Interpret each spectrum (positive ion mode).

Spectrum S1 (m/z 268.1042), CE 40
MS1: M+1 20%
55.9351 3
110.0714 3
136.0618 100 C5H6N5+ protonated adenine
137.0657 2
152.0566 3
197.8916 3
253.8805 4
268.1046 12 C10H14N5O4+ (precursor)
Call: Likely Adenosine, Nc1ncnc2c1ncn2C1OC(CO)C(O)C1O (C10H13N5O4, [M+H]+). (p = 0.82). Observed at 1.8 min.
Candidates for C10H13N5O4 [M+H]+, with the chance of each: Adenosine, Nc1ncnc2c1ncn2C1OC(CO)C(O)C1O, p=0.82 | something else, p=0.18

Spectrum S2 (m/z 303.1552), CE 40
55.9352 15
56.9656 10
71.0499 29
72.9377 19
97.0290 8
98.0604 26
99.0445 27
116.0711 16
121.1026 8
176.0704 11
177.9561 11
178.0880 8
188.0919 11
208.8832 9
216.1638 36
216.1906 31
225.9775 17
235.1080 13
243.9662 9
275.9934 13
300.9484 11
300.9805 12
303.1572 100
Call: Ion formula C13H23N2O6+; adduct and structure open. A better scan would help confirm this. Observed at 1.7 min.

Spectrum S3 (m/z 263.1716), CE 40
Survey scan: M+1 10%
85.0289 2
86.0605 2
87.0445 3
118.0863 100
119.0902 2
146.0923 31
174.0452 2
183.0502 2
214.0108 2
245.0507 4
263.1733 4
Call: Small ions: 146.0923 C5H12N3O2+, 118.0863 C5H12NO2+. Candidate ion formulas, none certain: C10H23N4O4+ 0.48. Observed at 1.8 min.

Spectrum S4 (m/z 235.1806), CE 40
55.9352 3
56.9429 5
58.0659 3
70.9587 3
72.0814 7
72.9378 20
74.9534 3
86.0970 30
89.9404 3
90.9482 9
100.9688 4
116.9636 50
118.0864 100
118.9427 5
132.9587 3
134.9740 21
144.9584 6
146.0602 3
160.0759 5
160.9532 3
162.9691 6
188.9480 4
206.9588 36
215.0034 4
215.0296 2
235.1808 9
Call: Ion formula probably C14H23N2O+. A better scan would help confirm this. Much of the strong signal is not assigned to this ion. The spectrum may be mixed. Observed at 1.7 min.

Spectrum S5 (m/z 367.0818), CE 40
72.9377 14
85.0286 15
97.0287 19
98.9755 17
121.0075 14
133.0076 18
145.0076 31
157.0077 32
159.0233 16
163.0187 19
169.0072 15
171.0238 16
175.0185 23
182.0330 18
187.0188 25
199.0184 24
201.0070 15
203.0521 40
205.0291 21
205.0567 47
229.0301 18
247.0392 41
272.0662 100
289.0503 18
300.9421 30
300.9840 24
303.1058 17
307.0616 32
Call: Losses from the precursor: C2H4O2 to 307.0616. Small ions: 97.0287 C5H5O2+, 85.0286 C4H5O2+. The spectrum may be mixed. Observed at 1.7 min.

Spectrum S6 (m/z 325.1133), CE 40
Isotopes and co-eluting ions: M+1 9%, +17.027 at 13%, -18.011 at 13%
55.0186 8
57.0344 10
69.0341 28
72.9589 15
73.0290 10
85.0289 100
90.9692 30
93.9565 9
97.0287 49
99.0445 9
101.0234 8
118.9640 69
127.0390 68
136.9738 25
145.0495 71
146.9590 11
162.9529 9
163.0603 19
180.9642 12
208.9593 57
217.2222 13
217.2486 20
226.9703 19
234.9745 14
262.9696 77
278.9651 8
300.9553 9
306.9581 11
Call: Ion formula C12H21O10+; adduct and structure open. Much of the strong signal is not assigned to this ion. Observed at 1.7 min.

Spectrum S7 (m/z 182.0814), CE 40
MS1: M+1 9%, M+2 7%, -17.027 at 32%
55.9352 12
71.9300 6
72.9378 6
73.9455 3
89.9404 6
90.9482 6
91.0547 16 C7H7+ (loss of C2H5NO3)
95.0495 7 C6H7O+ (loss of C3H5NO2)
105.9352 30
107.9509 3
117.9350 3
118.9428 3
119.0494 28 C8H7O+ (loss of CH5NO2)
123.0442 41 C7H7O2+ (loss of C2H5NO)
123.9455 9
135.9457 2
136.0757 100 C8H10NO+ (loss of CH2O2)
147.0441 16 C9H7O2+ (loss of H2O + NH3)
149.9611 24
165.0547 47 C9H9O3+ (loss of NH3)
167.9718 8
182.0815 7 C9H12NO3+ (precursor)
Call: [M+H]+ of C9H11NO3; probably Tyrosine, NC(Cc1ccc(O)cc1)C(=O)O or a near isomer. (p = 0.90). Observed at 1.7 min.
Candidates for C9H11NO3 [M+H]+, with the chance of each: Tyrosine, NC(Cc1ccc(O)cc1)C(=O)O, p=0.50 | something else, p=0.50

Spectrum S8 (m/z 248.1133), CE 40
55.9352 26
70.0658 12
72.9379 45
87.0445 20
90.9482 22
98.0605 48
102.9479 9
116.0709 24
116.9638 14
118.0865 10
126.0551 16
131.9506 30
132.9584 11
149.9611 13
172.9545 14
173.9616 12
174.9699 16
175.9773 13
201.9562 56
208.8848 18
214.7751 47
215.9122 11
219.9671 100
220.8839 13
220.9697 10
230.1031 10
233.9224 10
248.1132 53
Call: Ion formula probably C10H18NO6+. Another ion of the same compound would help confirm this. Much of the strong signal is not assigned to this ion. The spectrum may be mixed. Observed at 1.7 min.

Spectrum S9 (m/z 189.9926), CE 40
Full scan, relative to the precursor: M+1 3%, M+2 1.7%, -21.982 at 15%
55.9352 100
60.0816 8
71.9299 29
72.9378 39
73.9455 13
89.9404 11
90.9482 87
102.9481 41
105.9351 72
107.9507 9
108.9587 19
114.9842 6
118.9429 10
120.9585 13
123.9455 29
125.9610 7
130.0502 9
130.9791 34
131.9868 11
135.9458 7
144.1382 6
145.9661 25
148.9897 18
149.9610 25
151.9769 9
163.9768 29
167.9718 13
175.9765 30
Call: Likely inorganic or metal-containing ion. (p = 0.80). Observed at 1.7 min.

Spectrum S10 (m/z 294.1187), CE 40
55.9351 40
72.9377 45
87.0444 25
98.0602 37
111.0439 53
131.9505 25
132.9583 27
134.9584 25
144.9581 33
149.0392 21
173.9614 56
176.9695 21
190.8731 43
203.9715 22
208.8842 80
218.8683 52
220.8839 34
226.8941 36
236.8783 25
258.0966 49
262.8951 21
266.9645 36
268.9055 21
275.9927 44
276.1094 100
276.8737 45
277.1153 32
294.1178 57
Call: Reads as iron adduct ion (FeC11H28NO2S+). A better scan would help confirm this. (p = 0.81) The spectrum may be mixed. Observed at 1.7 min.

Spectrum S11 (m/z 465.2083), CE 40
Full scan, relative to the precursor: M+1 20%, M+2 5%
55.0185 2
69.0340 4 C4H5O+
71.0498 17 C4H7O+
81.0337 2
85.0287 9 C4H5O2+
97.0285 4 C5H5O2+
98.0605 37 C5H8NO+
99.0445 18 C5H7O2+
110.0601 2
116.0709 16 C5H10NO2+
125.0598 2
138.0549 4 C7H8NO2+
140.0708 4 C7H10NO2+
142.0862 2
152.0707 5 C8H10NO2+
176.0709 12 C10H10NO2+
178.0863 2
188.0917 8 C8H14NO4+
190.0871 5 C11H12NO2+
218.0807 8
235.1076 15 C12H15N2O3+
238.1073 3 C12H16NO4+
250.1073 8 C13H16NO4+
285.1436 3
303.1549 66 C13H23N2O6+ (loss of C6H10O5)
304.1583 4
447.1969 2
465.2079 100 C19H33N2O11+ (precursor)
Call: [M+H]+ of C19H32N2O11; a weak lead is COC1=C(NC(CCC(N)=O)COC2OC(CO)C(O)C(O)C2O)CC(O)(CO)CC1=O or something close to it. (p = 0.51). Observed at 1.8 min.
Candidates for C19H32N2O11 [M+H]+, with the chance of each: COC1=C(NC(CCC(N)=O)COC2OC(CO)C(O)C(O)C2O)CC(O)(CO)CC1=O, p=0.26 | COC1=C(NC(CCC(N)=O)COC2C(CO)OC(O)C(O)C2O)CC(O)(CO)CC1=O, p=0.13 | something else, p=0.61

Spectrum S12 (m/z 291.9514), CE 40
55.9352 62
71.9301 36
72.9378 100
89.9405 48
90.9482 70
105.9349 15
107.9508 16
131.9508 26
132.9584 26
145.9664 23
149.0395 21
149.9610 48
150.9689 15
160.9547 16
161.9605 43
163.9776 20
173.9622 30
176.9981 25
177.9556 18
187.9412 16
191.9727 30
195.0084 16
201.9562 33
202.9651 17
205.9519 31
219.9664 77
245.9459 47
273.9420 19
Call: Likely inorganic or metal-containing ion. (p = 0.80). Observed at 1.7 min.

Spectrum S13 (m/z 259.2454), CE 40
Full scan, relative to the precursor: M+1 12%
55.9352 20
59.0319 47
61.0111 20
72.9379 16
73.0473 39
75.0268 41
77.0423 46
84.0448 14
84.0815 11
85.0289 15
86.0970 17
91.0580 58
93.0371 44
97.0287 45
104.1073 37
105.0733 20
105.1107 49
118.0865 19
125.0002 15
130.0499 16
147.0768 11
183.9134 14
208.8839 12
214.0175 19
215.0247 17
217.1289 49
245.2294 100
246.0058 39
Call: Not annotated. Observed at 1.7 min.

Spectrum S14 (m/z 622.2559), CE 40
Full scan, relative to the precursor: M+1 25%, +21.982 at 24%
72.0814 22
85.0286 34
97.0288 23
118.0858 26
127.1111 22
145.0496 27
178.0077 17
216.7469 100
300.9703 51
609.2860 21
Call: Small ions: 97.0288 C5H5O2+, 85.0286 C4H5O2+, 72.0814 C4H10N+. Observed at 1.8 min.

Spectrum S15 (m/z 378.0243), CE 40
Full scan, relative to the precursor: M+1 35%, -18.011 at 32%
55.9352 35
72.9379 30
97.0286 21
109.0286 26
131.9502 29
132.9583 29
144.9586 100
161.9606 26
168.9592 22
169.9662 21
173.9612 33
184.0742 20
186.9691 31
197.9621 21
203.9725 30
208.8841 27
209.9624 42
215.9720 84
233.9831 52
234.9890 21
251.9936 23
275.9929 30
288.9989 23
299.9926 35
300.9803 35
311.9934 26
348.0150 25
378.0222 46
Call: Likely inorganic or metal-containing ion. (p = 0.80). Observed at 1.8 min.

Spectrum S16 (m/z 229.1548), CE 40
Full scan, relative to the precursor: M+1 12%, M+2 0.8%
58.0658 3 C3H8N+ (loss of C8H13NO3)
59.0736 1
60.0815 4 C3H10N+ protonated trimethylamine
70.0658 17 C4H8N+ pyrrolinium (proline/pyrrolidine immonium)
96.0813 1
114.0552 3 C5H8NO2+ (loss of C6H13NO)
114.0915 1 C6H12NO+ (loss of C5H9NO2)
124.0758 3 C7H10NO+ (loss of C4H11NO2)
142.0863 25 C7H12NO2+ (loss of C4H9NO)
170.0815 1 C8H12NO3+ (loss of C3H9N)
215.8972 1
215.9215 1
229.1546 100 C11H21N2O3+ (precursor)
Call: Likely Tmap, CC(C(=O)N1CCCC1C(=O)[O-])[N+](C)(C)C (C11H21N2O3, [M]+). Class: Carboxylic acids and derivatives. (p = 0.70). Observed at 1.7 min.
Candidates for C11H20N2O3 [M]+, with the chance of each: Tmap, CC(C(=O)N1CCCC1C(=O)[O-])[N+](C)(C)C, p=0.70 | something else, p=0.30

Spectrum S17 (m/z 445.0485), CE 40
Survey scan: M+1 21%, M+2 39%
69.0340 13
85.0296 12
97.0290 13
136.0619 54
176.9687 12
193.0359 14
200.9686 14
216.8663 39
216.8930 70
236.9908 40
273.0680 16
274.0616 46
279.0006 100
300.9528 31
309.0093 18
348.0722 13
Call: Small ions: 97.0290 C5H5O2+, 69.0340 C4H5O+. Observed at 1.7 min.

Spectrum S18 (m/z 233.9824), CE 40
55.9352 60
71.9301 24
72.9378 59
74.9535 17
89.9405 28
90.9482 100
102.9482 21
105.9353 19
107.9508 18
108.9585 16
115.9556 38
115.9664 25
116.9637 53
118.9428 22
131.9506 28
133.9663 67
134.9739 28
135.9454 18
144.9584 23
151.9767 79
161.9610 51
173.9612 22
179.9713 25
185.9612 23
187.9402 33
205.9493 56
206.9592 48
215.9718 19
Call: Likely inorganic or metal-containing ion. (p = 0.80) The spectrum may be mixed. Observed at 1.8 min.

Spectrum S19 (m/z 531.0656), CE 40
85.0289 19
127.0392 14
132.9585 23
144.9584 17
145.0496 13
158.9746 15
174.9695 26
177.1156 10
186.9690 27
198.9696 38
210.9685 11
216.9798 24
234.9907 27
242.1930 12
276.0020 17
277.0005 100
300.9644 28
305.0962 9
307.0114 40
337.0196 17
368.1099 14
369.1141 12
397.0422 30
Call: Small ions: 127.0392 C6H7O3+, 85.0289 C4H5O2+. Observed at 1.7 min.

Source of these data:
Sample origin: Triticum aestivum
Mass spectrometer: Thermo Q Exactive HF-X Orbitrap
Method: positive polarity, C18
Extract: 80% methanol
Material: grain
Strain: Zhoumai 22
Sample: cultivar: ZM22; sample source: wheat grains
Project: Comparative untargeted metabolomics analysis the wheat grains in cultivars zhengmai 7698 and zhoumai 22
